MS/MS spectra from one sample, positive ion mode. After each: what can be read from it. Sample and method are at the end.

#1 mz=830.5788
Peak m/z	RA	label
353.248	312	C24H33O2+
354.252	59
371.258	203	C24H35O3+
389.267	276	C24H37O4+
390.273	95
407.280	317	C24H39O5+
408.281	132
424.300	43	C31H38N+
429.261	1000	C26H37O5+
430.264	79
Assignment: Best ion formula, uncertain: C48H80NO10+. This ion alone may not settle the call. tR 295 s.

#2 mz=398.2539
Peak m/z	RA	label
85.028	371	C4H5O2+
91.055	229	C7H7+
95.086	263	C7H11+
117.069	527	C9H9+
119.085	619	C9H11+
133.100	225	C10H13+
135.117	312	C10H15+
144.101	385	C7H14NO2+
145.049	152	C6H9O4+
159.115	370
161.131	634
177.126	255	C12H17O+
232.118	1000	C10H18NO5+
398.253	999	C21H36NO6+ precursor
Assignment: Ion C21H36NO6+, likely [M+H]+ of C21H35NO6; structure open. tR 231 s.

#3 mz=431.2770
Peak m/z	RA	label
85.028	89	C4H5O2+
121.101	71	C9H13+
145.103	77
147.116	83	C11H15+
159.117	116	C12H15+
161.131	71	C12H17+
171.116	94	C13H15+
213.164	75	C16H21+
227.178	81	C17H23+
305.210	67
355.264	76	C24H35O2+ (loss of H5NaO3)
413.305	451
414.309	139
431.277	1000	C24H40NaO5+ precursor
Assignment: Best ion formula, uncertain: C24H40NaO5+. tR 316 s.

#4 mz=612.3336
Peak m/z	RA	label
116.070	133	C5H10NO2+
171.077	560	C7H11N2O3+
172.080	99
173.092	334	C7H13N2O3+
242.150	196	C11H20N3O3+
270.144	539	C12H20N3O4+
271.145	91
272.161	143
299.172	107
327.166	434	C14H23N4O5+
328.171	92
440.251	116
442.230	1000	C19H32N5O7+
443.231	234
Assignment: Best ion formula, uncertain: C27H46N7O9+. tR 177 s.

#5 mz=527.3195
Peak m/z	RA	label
116.070	503	C5H10NO2+
129.102	758	C6H13N2O+
157.096	757
183.149	229	C10H19N2O+
211.144	201	C11H19N2O2+
214.118	891	C9H16N3O3+
215.139	434	C10H19N2O3+
256.166	300
268.167	218
285.192	791	C13H25N4O3+
313.188	1000
314.191	192
384.262	216
412.255	173	C19H34N5O5+
Assignment: Ion C24H43N6O7+, likely [M+H]+ of C24H42N6O7; structure open. tR 180 s.
Possible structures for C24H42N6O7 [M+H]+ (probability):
CC(C)C(NC(=O)CN)C(=O)NCC(=O)NC(C(=O)NC(C(=O)N1CCCC1C(=O)O)C(C)C)C(C)C (in silico) 15%
none of these 85%

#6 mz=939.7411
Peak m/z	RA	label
481.367	1000	C32H49O3+
482.371	226
483.370	109
484.366	47
Assignment: Best ion formula, uncertain: C60H100NaO6+. tR 439 s.

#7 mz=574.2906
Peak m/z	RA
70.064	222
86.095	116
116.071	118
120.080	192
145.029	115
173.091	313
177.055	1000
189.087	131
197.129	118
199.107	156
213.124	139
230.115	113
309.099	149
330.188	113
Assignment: By mass alone: 173.091 C7H13N2O3+, 120.080 C8H10N+, 116.071 C5H10NO2+. Possible markers: 120.080 (phenylalanine immonium). No confident formula. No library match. tR 183 s.

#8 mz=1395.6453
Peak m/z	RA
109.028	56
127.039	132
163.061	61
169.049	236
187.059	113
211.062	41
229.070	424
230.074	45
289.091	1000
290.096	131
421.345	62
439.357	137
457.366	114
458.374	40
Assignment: By mass alone: 127.039 C6H7O3+, 109.028 C6H5O2+. No confident formula. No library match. tR 270 s.

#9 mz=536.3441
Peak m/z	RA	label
86.095	43
116.070	211	C5H10NO2+
177.055	52	C10H9O3+
183.149	1000	C10H19N2O+
184.154	111
211.144	709	C11H19N2O2+
212.146	98
229.155	82	C11H21N2O3+
245.078	45
308.199	86
326.205	156
Assignment: Tentatively CCC(C)C(NC(=O)C1CCCN1C(=O)C(CC(C)C)NC(=O)C1CCCN1)C(=O)N1CCCC1C(=O)O or a related isomer (C27H45N5O6, [M+H]+). Class: Polypeptides. tR 212 s.
Possible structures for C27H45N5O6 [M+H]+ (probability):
CCC(C)C(NC(=O)C1CCCN1C(=O)C(CC(C)C)NC(=O)C1CCCN1)C(=O)N1CCCC1C(=O)O 41%
CCC(C)C(NC(=O)C1CCCN1)C(=O)N1CCCC1C(=O)NC(CC(C)C)C(=O)N1CCCC1C(=O)O (in silico) 3%
none of these 56%

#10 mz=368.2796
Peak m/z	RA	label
81.070	109	C6H9+
83.084	61
85.028	1000	C4H5O2+
93.073	71
95.085	111	C7H11+
109.099	74
121.103	61
133.102	121
144.103	107
145.100	61	C11H13+
157.051	105
189.163	148	C14H21+
309.208	67
368.279	500	C21H38NO4+ precursor
Assignment: Composition C21H38NO4+; not identified further. This scan alone may not settle the call. tR 328 s.

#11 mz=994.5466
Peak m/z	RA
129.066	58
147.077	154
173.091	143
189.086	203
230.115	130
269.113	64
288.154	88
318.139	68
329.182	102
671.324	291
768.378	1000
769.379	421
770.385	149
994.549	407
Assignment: By mass alone: 173.091 C7H13N2O3+, 129.066 C5H9N2O2+. No confident formula. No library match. tR 209 s.

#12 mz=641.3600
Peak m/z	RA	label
128.070	137	C6H10NO2+
129.102	273	C6H13N2O+
136.071	124	C3H10N3O3+
143.082	126	C6H11N2O2+
155.080	251	C7H11N2O2+
173.092	345	C7H13N2O3+
177.052	203	C6H5N6O+
189.087	158
214.119	416
254.146	203
285.194	152
329.182	1000
330.188	128	C12H24N7O4+
641.354	149	C28H49N8O9+ precursor
Assignment: Tentatively CC(C)C(NC(=O)CN)C(=O)NCC(=O)NC(C(=O)N1CCCC1C(=O)NCC(=O)NC(C(=O)NCC(=O)O)C(C)C)C(C)C or a related isomer (C28H48N8O9, [M+H]+). This scan alone may not settle the call. tR 183 s.
Possible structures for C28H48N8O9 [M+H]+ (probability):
CC(C)C(NC(=O)CN)C(=O)NCC(=O)NC(C(=O)N1CCCC1C(=O)NCC(=O)NC(C(=O)NCC(=O)O)C(C)C)C(C)C 51%
none of these 49%

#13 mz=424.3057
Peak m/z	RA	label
145.101	76	C11H13+
159.117	81	C12H15+
211.148	81	C16H19+
229.159	72
245.155	80
247.169	93	C16H23O2+
261.185	85	C17H25O2+
335.236	144	C24H31O+ (loss of H11NO4)
353.248	372	C24H33O2+ (loss of H9NO3)
354.253	85
355.263	483
371.257	1000	C24H35O3+ (loss of 2 H2O + NH3)
372.261	316
373.273	279
Assignment: Likely 3-Dehydrocholic acid, CC(CCC(=O)O)C1CCC2C3C(O)CC4CC(=O)CCC4(C)C3CC(O)C12C or a close isomer (C24H38O5, [M+NH4]+). tR 309 s.
Possible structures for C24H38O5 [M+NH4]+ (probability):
3-Dehydrocholic acid, CC(CCC(=O)O)C1CCC2C3C(O)CC4CC(=O)CCC4(C)C3CC(O)C12C 37%
none of these 63%

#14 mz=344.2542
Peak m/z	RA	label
70.066	132	C4H8N+
72.081	152	C4H10N+
74.061	61
86.096	1000	C5H12N+
145.029	68
151.036	55
168.138	54	C10H18NO+
177.055	145	C10H9O3+
179.130	51
185.164	487	C10H21N2O+
201.123	65	C9H17N2O3+
213.160	110	C11H21N2O2+
231.173	85
245.182	107
Assignment: Tentatively Val-Leu-Ile, CCC(C)C(NC(=O)C(CC(C)C)NC(=O)C(N)C(C)C)C(=O)O or a related isomer (C17H33N3O4, [M+H]+). tR 184 s.
Possible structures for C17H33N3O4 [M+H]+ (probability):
Val-Ile-Ile, CCC(C)C(NC(=O)C(NC(=O)C(N)C(C)C)C(C)CC)C(=O)O 6%
Val-Ile-Leu, CCC(C)C(NC(=O)C(N)C(C)C)C(=O)NC(CC(C)C)C(=O)O 4%
Val-Leu-Ile, CCC(C)C(NC(=O)C(CC(C)C)NC(=O)C(N)C(C)C)C(=O)O 3%
none of these 87%

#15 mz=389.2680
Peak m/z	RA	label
107.085	224	C8H11+
131.085	190	C10H11+
133.101	236	C10H13+
145.102	367	C11H13+
147.116	363	C11H15+
157.100	186	C12H13+
159.116	361	C12H15+
161.133	220	C12H17+
173.132	198	C13H17+
187.148	188	C14H19+
337.252	417
353.247	241	C24H33O2+ (loss of 2 H2O)
355.264	1000
356.268	229
Assignment: Composition C24H37O4+; not identified further. tR 253 s.

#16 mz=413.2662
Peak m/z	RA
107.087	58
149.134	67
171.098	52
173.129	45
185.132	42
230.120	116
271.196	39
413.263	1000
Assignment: Composition C24H38NaO4+; not identified further. This scan alone may not settle the call. tR 283 s.

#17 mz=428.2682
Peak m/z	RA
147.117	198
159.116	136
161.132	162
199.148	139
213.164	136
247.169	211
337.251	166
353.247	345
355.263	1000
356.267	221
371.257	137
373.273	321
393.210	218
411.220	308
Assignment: By mass alone: 161.132 C12H17+, 159.116 C12H15+, 147.117 C11H15+. No confident formula. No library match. tR 288 s.

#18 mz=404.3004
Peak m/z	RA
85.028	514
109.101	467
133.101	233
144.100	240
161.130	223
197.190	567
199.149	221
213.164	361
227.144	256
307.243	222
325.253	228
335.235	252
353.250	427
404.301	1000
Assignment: Best ion formula, uncertain: C21H42NO6+. This scan alone may not settle the call. tR 267 s.

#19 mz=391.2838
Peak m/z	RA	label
133.101	306	C10H13+
145.100	676	C11H13+
147.117	1000	C11H15+
157.101	252	C12H13+
161.132	426	C12H17+
199.147	389	C15H19+
213.163	284	C16H21+
215.179	266	C16H23+
307.241	317	C23H31+ (loss of CH8O4)
309.259	459
325.252	721	C23H33O+ (loss of CH6O3)
327.265	281
353.246	239
355.267	329
Assignment: [M+H]+ of C24H38O4; best candidate, uncertain: 12-Ketolithocholic acid, CC(CCC(=O)O)C1CCC2C3CCC4CC(O)CCC4(C)C3CC(=O)C12C. tR 343 s.
Possible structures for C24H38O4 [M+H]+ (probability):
12-Ketolithocholic acid, CC(CCC(=O)O)C1CCC2C3CCC4CC(O)CCC4(C)C3CC(=O)C12C 51%
7beta-Hydroxy-12-oxo-5beta-cholan-24-oic Acid, CC(CCC(=O)O)C1CCC2C3C(O)CC4CCCCC4(C)C3CC(=O)C12C 4%
none of these 45%

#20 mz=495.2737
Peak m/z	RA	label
85.028	166	C4H5O2+
126.022	449	C2H8NO3S+
163.148	293	C12H19+
181.159	290	C12H21O+
199.167	96
245.174	142	C13H25O4+
283.191	156	C16H27O4+
311.182	117
316.159	246
334.168	134	C15H28NO5S+
369.270	137
370.260	872
371.261	225
495.271	1000	C22H43N2O8S+ precursor
Assignment: Ion C22H43N2O8S+, likely [M+H]+ of C22H42N2O8S; structure open. tR 227 s.
Possible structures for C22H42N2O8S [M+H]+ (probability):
C[N+](C)(C)CC(CC(=O)[O-])OC(=O)CCCCCCCCCCCC(=O)NCCS(=O)(=O)O (in silico) 21%
none of these 79%

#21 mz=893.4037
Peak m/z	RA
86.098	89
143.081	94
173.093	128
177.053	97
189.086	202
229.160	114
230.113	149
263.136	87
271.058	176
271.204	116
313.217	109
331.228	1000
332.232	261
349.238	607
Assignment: By mass alone: 143.081 C6H11N2O2+. No confident formula. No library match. tR 224 s.

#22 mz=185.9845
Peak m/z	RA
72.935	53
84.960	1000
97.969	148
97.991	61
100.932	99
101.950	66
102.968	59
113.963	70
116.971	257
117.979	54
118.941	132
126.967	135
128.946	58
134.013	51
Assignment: Likely inorganic or metal-containing ion. tR 744 s.

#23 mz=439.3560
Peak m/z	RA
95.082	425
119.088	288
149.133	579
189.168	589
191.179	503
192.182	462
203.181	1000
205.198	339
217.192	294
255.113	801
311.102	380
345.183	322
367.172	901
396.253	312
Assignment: Composition C30H47O2+; not identified further. Some main peaks are unassigned, so the spectrum may be mixed. tR 298 s.

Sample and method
Organism or sample type: Acinonyx jubatus
Instrument: maXis
Study design: Fecal metabolomes of captive cheetahs were profiled during a planned diet change, as part of a study of cheetah liver necrosis syndrome.
Method: C18 UHPLC, maXis Q-TOF, positive mode
Extract: 50% methanol
Material: feces
Treatment: beef-only diet
Project: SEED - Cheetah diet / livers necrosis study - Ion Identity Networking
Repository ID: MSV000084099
